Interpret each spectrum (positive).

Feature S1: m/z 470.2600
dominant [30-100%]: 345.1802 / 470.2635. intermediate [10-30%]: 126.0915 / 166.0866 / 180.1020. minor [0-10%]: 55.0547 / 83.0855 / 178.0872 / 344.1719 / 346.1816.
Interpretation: Low-mass fragments fit 166.0866 C9H12NO2+, 126.0915 C7H12NO+, 83.0855 C6H11+, 55.0547 C4H7+. No formula scored well. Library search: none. Elutes at 309 s.

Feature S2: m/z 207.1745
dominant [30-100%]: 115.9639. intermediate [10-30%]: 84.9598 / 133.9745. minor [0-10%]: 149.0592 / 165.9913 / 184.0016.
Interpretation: Composition C14H23O+; not identified further. A better scan would help confirm this. Much of the strong signal is not assigned to this ion. Elutes at 476 s.

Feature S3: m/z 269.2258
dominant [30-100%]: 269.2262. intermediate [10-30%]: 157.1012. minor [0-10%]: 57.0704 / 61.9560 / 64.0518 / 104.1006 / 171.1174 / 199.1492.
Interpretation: Ion formula probably C20H29+. Elutes at 468 s.
Peak assignments: 269.2262: precursor | 171.1174: C13H15+ (loss of C7H14) | 157.1012: C12H13+ | 57.0704: C4H9+

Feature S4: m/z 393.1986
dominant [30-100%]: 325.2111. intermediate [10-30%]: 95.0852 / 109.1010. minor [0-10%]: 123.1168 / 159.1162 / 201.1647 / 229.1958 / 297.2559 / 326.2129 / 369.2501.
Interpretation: Low-mass fragments fit 159.1162 C12H15+, 123.1168 C9H15+, 109.1010 C8H13+, 95.0852 C7H11+. No formula scored well. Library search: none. Elutes at 473 s.

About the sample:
Source: Rattus
MS platform: Q Exactive
Preparation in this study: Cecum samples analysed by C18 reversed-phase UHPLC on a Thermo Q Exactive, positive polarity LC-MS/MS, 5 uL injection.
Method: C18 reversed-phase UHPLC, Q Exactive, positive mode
Material: cecum
Project: SEED - Rat Cecum
